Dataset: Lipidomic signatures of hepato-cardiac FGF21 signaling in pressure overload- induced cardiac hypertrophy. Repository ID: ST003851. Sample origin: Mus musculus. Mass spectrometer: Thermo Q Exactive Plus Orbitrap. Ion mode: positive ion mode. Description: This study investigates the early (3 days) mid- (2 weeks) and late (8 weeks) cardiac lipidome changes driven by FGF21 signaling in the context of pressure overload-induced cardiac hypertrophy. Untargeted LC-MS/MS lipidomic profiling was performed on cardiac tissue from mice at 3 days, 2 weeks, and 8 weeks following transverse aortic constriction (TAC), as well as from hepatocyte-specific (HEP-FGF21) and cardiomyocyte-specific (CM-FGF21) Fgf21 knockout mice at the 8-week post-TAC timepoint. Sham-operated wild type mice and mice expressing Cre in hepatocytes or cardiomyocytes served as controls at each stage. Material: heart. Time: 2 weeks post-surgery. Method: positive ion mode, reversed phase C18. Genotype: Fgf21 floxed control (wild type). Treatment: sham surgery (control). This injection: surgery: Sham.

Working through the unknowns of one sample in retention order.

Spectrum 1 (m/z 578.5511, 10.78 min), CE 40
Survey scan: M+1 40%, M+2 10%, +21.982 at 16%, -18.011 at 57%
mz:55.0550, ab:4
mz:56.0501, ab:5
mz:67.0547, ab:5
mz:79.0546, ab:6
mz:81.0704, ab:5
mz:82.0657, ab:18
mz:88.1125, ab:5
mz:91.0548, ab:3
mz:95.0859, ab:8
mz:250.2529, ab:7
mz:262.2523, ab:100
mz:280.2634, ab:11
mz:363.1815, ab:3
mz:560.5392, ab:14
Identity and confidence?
Likely the lipid Cer 37:2;O2 (C37H71NO3, [M+H]+). Estimated probability 0.72.
Fragment ions: 56.0501: C3H6N+; 67.0547: C5H7+; 79.0546: C6H7+; 81.0704: C6H9+; 82.0657: C5H8N+; 88.1125: C5H14N+; 95.0859: C7H11+; 250.2529: C17H32N+; 262.2523: C18H32N+; 280.2634: C18H34NO+; 560.5392: C37H70NO2+ loss of H2O

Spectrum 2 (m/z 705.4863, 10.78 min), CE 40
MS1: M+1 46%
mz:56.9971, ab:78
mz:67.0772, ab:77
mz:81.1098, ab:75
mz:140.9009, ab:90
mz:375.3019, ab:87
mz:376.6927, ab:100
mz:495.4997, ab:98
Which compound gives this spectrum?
Best ion formula, uncertain: C43H70KO5+. This ion alone may not settle the call. Much of the strong signal is not assigned to this ion.

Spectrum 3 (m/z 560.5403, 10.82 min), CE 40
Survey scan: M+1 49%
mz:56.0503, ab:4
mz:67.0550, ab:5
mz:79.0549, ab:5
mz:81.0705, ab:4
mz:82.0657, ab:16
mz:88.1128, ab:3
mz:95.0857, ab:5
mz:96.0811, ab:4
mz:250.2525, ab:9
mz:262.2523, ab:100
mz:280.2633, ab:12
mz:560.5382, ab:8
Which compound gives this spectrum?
Likely the lipid Cer 37:2;O2 (C37H71NO3, [M+H-H2O]+). Estimated probability 0.74.
Fragment ions: 67.0550: C5H7+; 79.0549: C6H7+; 81.0705: C6H9+; 82.0657: C5H8N+; 95.0857: C7H11+; 96.0811: C6H10N+; 250.2525: C17H32N+; 262.2523: C18H32N+; 280.2633: C18H34NO+; 560.5382: C37H70NO2+ (precursor)

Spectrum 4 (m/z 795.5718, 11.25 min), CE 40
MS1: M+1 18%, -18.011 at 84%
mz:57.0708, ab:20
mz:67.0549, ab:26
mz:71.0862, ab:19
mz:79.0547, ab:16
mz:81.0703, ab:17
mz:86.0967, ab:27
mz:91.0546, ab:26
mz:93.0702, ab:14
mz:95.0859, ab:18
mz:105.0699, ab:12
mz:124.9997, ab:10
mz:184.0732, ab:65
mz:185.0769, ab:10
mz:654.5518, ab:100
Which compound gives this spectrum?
The ion is C45H81NO8P+. Likely class: Glycerophospholipids. The selected precursor is its M+1 isotope peak. Estimated probability 0.98.

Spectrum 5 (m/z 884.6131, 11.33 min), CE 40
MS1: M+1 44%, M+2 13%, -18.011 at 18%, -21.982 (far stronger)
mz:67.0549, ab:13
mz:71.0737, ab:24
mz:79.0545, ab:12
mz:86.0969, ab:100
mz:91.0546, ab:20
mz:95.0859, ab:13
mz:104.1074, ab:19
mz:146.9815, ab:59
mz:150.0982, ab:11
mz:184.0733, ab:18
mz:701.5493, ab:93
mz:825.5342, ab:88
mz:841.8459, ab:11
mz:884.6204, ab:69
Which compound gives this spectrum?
C50H88NNaO8P+; most likely C50H88NO8P as [M+Na]+. No structure assigned. Likely class: Glycerophospholipids. Estimated probability 0.90.
Fragment ions: 67.0549: C5H7+; 79.0545: C6H7+; 86.0969: C5H12N+; 91.0546: C7H7+; 95.0859: C7H11+; 104.1074: C5H14NO+; 146.9815: C2H5NaO4P+; 884.6204: C50H88NNaO8P+ (precursor)

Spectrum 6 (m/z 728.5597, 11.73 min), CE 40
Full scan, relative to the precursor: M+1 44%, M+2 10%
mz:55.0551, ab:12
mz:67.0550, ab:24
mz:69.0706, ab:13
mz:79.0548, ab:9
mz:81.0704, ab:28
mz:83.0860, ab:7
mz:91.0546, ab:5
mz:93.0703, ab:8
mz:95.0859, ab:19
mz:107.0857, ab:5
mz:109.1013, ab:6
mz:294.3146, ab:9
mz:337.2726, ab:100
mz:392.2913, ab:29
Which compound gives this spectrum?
The ion is C41H79NO7P+. Estimated probability 1.00.
Fragment ions: 55.0551: C4H7+; 67.0550: C5H7+; 69.0706: C5H9+; 79.0548: C6H7+; 81.0704: C6H9+; 83.0860: C6H11+; 91.0546: C7H7+; 93.0703: C7H9+; 95.0859: C7H11+; 107.0857: C8H11+; 109.1013: C8H13+; 392.2913: C20H43NO4P+

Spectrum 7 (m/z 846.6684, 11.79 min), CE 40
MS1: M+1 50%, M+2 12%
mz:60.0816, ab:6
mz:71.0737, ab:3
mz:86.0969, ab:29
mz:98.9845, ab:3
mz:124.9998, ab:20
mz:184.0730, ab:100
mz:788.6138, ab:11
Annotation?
Fragments with one fitting formula: 86.0969 C5H12N+, 60.0816 C3H10N+. No formula scored well. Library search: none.

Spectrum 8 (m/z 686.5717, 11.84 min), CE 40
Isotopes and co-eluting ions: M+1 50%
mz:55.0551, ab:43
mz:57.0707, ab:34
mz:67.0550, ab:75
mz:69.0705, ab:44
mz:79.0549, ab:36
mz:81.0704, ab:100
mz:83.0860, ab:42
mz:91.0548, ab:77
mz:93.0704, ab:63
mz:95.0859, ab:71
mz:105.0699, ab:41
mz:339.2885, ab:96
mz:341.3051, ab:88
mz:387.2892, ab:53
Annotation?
Best ion formula, uncertain: C43H76NO5+.
Fragment ions: 55.0551: C4H7+; 57.0707: C4H9+; 67.0550: C5H7+; 69.0705: C5H9+; 79.0549: C6H7+; 81.0704: C6H9+; 83.0860: C6H11+; 91.0548: C7H7+; 93.0704: C7H9+; 95.0859: C7H11+; 105.0699: C8H9+; 339.2885: C21H39O3+; 341.3051: C21H41O3+; 387.2892: C25H39O3+

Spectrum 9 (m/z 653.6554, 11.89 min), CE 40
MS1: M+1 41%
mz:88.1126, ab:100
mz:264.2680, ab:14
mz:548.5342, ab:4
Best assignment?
Tentative formulas, best first: C41H85N2O3+ 0.81. The first would be C41H84N2O3 as [M+H]+. If C41H85N2O3+: peaks explained: 264.2680 C18H34N+, 88.1126 C5H14N+. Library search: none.

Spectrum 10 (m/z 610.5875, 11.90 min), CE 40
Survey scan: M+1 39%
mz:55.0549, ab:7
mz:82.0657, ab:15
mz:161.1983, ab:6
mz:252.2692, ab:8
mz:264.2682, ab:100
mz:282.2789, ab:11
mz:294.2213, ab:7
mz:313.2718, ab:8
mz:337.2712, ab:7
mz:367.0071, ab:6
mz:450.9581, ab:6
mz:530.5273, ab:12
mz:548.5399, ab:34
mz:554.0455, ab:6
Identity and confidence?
Fragments with one fitting formula: 82.0657 C5H8N+, 55.0549 C4H7+. Tentative formulas, best first: C37H76N3O3+ 0.13. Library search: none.

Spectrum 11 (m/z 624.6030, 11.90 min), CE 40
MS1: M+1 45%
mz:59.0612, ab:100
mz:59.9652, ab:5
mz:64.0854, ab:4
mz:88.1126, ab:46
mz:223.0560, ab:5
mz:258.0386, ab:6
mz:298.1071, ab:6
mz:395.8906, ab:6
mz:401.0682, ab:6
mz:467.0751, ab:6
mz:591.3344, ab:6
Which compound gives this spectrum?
Fragments with one fitting formula: 88.1126 C5H14N+, 59.0612 C2H7N2+. No formula scored well. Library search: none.

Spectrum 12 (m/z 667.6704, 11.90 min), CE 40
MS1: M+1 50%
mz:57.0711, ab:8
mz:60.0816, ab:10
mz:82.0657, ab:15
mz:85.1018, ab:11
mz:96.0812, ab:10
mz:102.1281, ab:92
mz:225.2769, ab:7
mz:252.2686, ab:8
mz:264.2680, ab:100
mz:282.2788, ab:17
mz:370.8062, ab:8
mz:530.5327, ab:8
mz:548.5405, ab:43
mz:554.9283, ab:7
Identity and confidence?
A weak lead: Cer 42:1;O2, C42H83NO3, [M+NH4]+. Estimated probability 0.63.
Fragment ions: 60.0816: C3H10N+; 82.0657: C5H8N+; 85.1018: C6H13+; 96.0812: C6H10N+; 102.1281: C6H16N+; 252.2686: C17H34N+; 264.2680: C18H34N+; 282.2788: C18H36NO+

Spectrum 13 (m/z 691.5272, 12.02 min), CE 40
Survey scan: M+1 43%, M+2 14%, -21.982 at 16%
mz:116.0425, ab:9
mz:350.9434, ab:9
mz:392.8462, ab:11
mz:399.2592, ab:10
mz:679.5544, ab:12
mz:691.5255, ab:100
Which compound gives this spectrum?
Reads as inorganic or metal-containing ion. Estimated probability 0.65.

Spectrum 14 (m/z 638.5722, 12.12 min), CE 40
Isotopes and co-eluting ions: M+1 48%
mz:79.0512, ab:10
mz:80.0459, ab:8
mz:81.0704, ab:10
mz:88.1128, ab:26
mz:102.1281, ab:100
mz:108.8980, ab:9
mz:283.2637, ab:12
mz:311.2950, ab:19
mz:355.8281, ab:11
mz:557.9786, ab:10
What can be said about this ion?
Best ion formula, uncertain: C39H76NO5+. Estimated probability 0.77.
Fragment ions: 81.0704: C6H9+; 283.2637: C18H35O2+; 311.2950: C20H39O2+

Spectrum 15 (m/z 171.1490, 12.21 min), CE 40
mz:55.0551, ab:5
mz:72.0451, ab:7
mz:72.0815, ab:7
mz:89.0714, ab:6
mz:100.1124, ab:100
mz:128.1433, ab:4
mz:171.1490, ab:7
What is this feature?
C9H19N2O+; most likely C9H18N2O as [M+H]+. No structure assigned. Estimated probability 0.87. The spectrum may be mixed.
Possible structures for C9H18N2O [M+H]+ (probability): 2-amino-N-cyclohexylpropanamide, CC(N)C(=O)NC1CCCCC1, p=0.21; other, p=0.79
Fragment ions: 55.0551: C4H7+; 72.0451: C3H6NO+ loss of C6H13N; 72.0815: C4H10N+ loss of C5H9NO; 89.0714: C3H9N2O+ loss of C6H10; 100.1124: C6H14N+ loss of C3H5NO; 128.1433: C8H18N+ loss of HNCO; 171.1490: C9H19N2O+ (precursor)

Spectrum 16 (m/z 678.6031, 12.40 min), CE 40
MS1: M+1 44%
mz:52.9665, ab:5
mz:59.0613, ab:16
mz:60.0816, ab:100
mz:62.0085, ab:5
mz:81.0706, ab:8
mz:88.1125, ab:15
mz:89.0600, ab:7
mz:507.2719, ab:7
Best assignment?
Fragments with one fitting formula: 89.0600 C4H9O2+, 88.1125 C5H14N+, 81.0706 C6H9+, 60.0816 C3H10N+, 59.0613 C2H7N2+. No formula scored well. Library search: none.

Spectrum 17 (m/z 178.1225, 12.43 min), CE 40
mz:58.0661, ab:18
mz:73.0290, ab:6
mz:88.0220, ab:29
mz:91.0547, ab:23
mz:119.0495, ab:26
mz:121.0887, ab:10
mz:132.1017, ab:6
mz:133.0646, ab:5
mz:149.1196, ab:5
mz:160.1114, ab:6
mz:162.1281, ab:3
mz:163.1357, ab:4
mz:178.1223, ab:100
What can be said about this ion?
The ion is C11H16NO+. Estimated probability 1.00. The spectrum may be mixed.
Possible structures for C11H16NO [M]+ (probability): trimethyl(phenacyl)azanium, C[N+](C)(C)CC(=O)c1ccccc1, p=0.29; trimethyl-(2-oxo-1-phenylethyl)azanium, C[N+](C)(C)C(C=O)c1ccccc1, p=0.06; (4-formylphenyl)methyl-trimethylazanium, C[N+](C)(C)Cc1ccc(C=O)cc1, p=0.05; other, p=0.60
Fragment ions: 58.0661: C3H8N+; 91.0547: C7H7+ loss of C4H9NO; 119.0495: C8H7O+ loss of C3H9N; 121.0887: C8H11N+•; 133.0646: C9H9O+ loss of C2H7N; 149.1196: C10H15N+•; 178.1223: C11H16NO+ (precursor)

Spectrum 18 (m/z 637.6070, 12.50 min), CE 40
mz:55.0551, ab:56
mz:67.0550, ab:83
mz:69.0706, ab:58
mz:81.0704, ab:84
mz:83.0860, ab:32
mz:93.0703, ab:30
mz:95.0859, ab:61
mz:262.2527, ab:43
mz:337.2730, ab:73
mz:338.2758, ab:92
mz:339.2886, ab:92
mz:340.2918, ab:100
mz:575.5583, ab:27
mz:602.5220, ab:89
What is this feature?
Fragments with one fitting formula: 95.0859 C7H11+, 93.0703 C7H9+, 83.0860 C6H11+, 81.0704 C6H9+, 69.0706 C5H9+, 67.0550 C5H7+, 55.0551 C4H7+. No formula scored well. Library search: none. The spectrum may be mixed.

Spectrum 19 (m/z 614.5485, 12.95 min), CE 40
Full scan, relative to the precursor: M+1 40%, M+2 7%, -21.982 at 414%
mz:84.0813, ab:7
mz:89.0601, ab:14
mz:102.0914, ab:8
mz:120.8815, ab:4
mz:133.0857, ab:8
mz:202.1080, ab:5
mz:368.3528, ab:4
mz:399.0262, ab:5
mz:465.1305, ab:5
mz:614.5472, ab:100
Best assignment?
A weak lead: Cer 38:2;O2, C38H73NO3, [M+Na]+. This ion alone may not settle the call. Estimated probability 0.56.
Fragment ions: 84.0813: C5H10N+; 102.0914: C5H12NO+; 368.3528: C23H46NO2+; 614.5472: C38H73NNaO3+ (precursor)

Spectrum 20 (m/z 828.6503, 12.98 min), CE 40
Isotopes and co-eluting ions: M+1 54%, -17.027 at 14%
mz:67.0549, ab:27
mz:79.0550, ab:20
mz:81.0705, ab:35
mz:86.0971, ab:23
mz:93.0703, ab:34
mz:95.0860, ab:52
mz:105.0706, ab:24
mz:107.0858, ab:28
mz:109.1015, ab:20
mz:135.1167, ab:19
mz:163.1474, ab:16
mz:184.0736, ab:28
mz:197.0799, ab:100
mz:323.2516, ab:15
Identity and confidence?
Best ion formula, uncertain: C54H86NO5+. Estimated probability 0.74.
Fragment ions: 67.0549: C5H7+; 79.0550: C6H7+; 81.0705: C6H9+; 93.0703: C7H9+; 95.0860: C7H11+; 105.0706: C8H9+; 107.0858: C8H11+; 109.1015: C8H13+; 135.1167: C10H15+; 184.0736: C9H12O4+•

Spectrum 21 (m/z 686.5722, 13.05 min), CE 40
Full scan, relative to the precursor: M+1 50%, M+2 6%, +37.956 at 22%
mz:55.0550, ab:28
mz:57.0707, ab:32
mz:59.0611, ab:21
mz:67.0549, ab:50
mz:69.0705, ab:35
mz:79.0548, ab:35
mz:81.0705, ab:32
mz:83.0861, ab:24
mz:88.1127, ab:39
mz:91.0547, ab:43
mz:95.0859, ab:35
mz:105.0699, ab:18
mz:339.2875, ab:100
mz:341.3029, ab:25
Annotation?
The ion is C43H76NO5+. Likely class: Glycerolipids. A better scan would help confirm this. Estimated probability 0.96.
Fragment ions: 55.0550: C4H7+; 57.0707: C4H9+; 67.0549: C5H7+; 69.0705: C5H9+; 79.0548: C6H7+; 81.0705: C6H9+; 83.0861: C6H11+; 91.0547: C7H7+; 95.0859: C7H11+; 105.0699: C8H9+

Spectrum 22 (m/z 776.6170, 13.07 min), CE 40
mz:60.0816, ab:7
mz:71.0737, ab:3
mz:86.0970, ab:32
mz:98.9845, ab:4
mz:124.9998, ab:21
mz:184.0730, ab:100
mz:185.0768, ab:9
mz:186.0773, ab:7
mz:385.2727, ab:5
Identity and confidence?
Best ion formula, uncertain: C43H87NO8P+. Estimated probability 0.53. The spectrum may be mixed.
Fragment ions: 60.0816: C3H10N+; 86.0970: C5H12N+; 124.9998: C2H6O4P+; 184.0730: C5H15NO4P+

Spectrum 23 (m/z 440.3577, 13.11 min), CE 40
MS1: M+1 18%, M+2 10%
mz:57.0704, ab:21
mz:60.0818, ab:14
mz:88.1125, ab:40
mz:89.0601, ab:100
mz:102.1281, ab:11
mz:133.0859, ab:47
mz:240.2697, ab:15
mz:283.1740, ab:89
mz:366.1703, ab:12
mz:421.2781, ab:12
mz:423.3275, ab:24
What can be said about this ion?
Best ion formula, uncertain: C22H50NO7+. Likely class: Organooxygen compounds. Estimated probability 0.87.
Fragment ions: 57.0704: C4H9+; 89.0601: C4H9O2+; 133.0859: C6H13O3+; 240.2697: C16H34N+

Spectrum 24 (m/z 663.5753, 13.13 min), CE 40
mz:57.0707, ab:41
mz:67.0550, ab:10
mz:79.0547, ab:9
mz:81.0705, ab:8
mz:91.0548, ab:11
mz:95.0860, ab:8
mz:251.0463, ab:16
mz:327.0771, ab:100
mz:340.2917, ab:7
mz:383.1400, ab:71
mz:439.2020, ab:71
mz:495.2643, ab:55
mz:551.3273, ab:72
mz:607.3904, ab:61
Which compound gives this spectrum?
The ion is C41H76NO5+. The selected precursor is its M+1 isotope peak. The spectrum may be mixed.

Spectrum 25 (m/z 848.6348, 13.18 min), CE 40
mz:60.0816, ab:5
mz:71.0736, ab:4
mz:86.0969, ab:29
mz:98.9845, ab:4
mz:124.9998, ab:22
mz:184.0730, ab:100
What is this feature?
Fragments with one fitting formula: 86.0969 C5H12N+, 60.0816 C3H10N+. No formula scored well. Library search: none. The spectrum may be mixed.

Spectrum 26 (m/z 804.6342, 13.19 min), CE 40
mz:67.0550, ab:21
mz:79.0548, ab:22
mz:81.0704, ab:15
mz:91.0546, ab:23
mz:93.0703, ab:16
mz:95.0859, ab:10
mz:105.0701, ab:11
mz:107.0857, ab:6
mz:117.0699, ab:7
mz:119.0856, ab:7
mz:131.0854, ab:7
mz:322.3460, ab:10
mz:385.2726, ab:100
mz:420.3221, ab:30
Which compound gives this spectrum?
Best ion formula, uncertain: C45H89NO8P+. The selected precursor is its M+2 isotope peak. Estimated probability 0.72. The spectrum may be mixed.

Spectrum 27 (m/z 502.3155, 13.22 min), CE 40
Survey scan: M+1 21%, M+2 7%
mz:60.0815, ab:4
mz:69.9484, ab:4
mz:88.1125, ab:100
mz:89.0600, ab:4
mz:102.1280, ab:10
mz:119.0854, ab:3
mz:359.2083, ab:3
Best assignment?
Best ion formula, uncertain: C29H44NO6+. This spectrum alone may not be enough to confirm it. Estimated probability 0.69.

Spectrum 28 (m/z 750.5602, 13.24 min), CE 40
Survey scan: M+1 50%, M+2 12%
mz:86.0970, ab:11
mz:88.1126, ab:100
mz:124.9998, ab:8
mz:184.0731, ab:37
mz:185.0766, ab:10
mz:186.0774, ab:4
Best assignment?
Fragments with one fitting formula: 88.1126 C5H14N+, 86.0970 C5H12N+. No formula scored well. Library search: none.

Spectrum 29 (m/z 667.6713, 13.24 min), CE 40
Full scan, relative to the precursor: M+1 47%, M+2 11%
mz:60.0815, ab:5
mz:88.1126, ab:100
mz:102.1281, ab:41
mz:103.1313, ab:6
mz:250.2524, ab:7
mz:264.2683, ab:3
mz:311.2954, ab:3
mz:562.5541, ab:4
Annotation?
Tentative formulas, best first: C42H87N2O3+ 0.71. The first would be C42H86N2O3 as [M+H]+. If C42H87N2O3+: fragment formulas: 250.2524 C17H32N+, 102.1281 C6H16N+, 88.1126 C5H14N+, 60.0815 C3H10N+. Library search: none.
